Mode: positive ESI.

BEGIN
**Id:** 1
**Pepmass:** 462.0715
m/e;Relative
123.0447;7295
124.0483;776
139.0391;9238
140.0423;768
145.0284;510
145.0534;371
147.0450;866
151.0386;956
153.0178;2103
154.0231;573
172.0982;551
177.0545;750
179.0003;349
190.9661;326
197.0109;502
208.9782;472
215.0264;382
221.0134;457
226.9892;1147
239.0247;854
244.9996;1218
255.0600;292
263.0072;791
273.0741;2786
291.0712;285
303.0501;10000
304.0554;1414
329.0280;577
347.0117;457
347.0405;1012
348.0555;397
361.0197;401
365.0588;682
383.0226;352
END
Fragments with one fitting formula: 139.0391 C7H7O3+, 123.0447 C7H7O2+. tR 3.8 min.

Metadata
Source given for the study: food metagenome
Instrument: maXis
Setting: solid material, frozen
Extract: ethanol-water (19:1)
Method: C18 reverse phase UHPLC, ESI positive, Bruker maXis impact HD
Material: Tea_leaf_unsweetened
Food category: food_source_plant
Title: GFOP - Food - Beverage - Data set 1
